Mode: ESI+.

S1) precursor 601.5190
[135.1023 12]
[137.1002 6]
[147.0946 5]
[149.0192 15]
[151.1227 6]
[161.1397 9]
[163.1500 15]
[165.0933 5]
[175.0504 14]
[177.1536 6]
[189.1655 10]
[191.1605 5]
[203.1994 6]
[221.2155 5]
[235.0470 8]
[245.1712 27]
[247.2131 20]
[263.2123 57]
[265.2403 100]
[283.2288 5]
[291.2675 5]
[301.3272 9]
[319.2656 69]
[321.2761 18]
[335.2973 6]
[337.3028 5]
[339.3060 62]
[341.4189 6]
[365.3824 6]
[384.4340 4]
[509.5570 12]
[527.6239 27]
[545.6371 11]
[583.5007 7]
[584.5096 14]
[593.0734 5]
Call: Ion formula probably C39H69O4+. A better scan would help confirm this. Much of the strong signal is not assigned to this ion. RT = 20.2 min

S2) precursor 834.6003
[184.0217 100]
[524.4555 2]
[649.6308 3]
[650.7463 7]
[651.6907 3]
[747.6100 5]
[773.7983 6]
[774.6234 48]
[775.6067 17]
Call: Ion formula probably C48H85NO8P+. A better scan would help confirm this. RT = 20.6 min

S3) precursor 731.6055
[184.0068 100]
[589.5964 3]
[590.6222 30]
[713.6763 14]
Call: Ion formula probably C41H84N2O6P+. RT = 21.0 min

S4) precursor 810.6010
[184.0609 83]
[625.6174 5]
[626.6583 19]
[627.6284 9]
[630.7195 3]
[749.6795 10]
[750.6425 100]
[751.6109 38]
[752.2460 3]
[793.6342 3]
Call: The ion is C46H85NO8P+. RT = 21.4 min

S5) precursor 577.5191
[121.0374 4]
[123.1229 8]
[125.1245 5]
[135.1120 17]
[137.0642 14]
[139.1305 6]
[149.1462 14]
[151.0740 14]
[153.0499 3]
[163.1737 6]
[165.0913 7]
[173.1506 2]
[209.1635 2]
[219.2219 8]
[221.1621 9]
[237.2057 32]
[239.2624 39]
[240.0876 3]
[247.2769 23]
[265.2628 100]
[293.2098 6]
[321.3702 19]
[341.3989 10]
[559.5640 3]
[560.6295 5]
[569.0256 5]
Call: The ion is C37H69O4+. A better scan would help confirm this. Much of the strong signal is not assigned to this ion. RT = 21.4 min

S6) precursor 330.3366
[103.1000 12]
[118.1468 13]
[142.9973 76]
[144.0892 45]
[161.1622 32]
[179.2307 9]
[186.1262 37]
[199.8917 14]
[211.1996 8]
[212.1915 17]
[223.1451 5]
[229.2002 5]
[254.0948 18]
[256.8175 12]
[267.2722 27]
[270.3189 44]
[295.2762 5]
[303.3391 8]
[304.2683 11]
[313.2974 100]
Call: The ion is C20H44NO2+. Much of the strong signal is not assigned to this ion. RT = 22.3 min

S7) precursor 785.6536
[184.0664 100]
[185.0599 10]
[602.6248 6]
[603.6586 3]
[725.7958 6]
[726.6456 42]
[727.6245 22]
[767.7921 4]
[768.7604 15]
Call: The ion is C45H90N2O6P+. A better scan would help confirm this. RT = 22.4 min

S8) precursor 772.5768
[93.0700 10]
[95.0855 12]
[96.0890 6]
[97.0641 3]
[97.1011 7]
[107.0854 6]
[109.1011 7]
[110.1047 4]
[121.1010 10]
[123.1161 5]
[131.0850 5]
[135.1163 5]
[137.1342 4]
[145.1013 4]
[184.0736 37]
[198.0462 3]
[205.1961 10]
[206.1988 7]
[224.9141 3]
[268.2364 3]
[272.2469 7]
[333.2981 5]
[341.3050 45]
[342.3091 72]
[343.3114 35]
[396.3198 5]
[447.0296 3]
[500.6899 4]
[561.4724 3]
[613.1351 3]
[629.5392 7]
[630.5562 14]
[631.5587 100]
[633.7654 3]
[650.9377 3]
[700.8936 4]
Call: Ion formula probably C43H81NO8P+. The selected precursor is its M+2 isotope peak. RT = 22.5 min

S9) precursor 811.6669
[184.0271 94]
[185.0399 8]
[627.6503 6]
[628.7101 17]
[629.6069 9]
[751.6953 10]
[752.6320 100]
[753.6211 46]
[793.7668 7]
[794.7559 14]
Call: Ion formula probably C47H92N2O6P+. A better scan would help confirm this. RT = 22.6 min

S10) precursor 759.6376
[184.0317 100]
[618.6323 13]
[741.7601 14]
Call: Likely formula C43H87N2O6P ([M+H]+, ion C43H88N2O6P+). Likely class: Sphingolipids. RT = 22.7 min

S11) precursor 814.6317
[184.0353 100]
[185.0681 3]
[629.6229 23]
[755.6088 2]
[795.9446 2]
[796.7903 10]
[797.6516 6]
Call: Ion formula probably C46H89NO8P+. A better scan would help confirm this. RT = 22.7 min

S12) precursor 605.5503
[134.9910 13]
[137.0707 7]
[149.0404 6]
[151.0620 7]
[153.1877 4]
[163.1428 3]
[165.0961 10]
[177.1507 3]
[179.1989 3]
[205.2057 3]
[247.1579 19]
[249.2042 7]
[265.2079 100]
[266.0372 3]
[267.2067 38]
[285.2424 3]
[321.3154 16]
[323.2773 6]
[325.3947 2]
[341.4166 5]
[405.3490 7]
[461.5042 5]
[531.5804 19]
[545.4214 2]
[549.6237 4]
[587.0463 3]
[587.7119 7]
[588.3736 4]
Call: Ion formula probably C39H73O4+. RT = 22.9 min

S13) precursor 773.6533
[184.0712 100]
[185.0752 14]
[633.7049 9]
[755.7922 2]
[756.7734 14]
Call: The ion is C44H90N2O6P+. RT = 23.1 min

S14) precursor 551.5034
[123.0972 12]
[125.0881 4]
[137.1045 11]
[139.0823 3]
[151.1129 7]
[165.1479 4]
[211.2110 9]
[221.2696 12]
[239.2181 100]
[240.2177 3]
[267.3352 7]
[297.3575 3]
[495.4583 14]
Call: Ion formula probably C35H67O4+. RT = 23.5 min

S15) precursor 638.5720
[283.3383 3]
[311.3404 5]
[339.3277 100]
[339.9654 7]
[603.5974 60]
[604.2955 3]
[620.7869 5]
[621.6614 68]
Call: Ion formula probably C39H76NO5+. Much of the strong signal is not assigned to this ion. RT = 23.6 min

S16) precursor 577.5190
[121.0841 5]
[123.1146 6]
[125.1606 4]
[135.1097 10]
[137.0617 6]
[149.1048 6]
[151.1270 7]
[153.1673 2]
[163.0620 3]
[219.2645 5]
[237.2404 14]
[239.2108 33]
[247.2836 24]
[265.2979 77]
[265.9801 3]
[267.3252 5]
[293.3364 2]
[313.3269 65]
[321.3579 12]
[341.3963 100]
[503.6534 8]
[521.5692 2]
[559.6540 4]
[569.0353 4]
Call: The ion is C37H69O4+. A better scan would help confirm this. Much of the strong signal is not assigned to this ion. RT = 23.7 min

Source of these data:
Source: Homo sapiens
Mass spectrometer: LTQ Orbitrap Velos
Run details: method: positive ion mode lipidomics, LC-MS/MS; strain: Huh7 cell line; material: cultured cells (lipid extract); time: 72 h; dose: 5 uM
Project: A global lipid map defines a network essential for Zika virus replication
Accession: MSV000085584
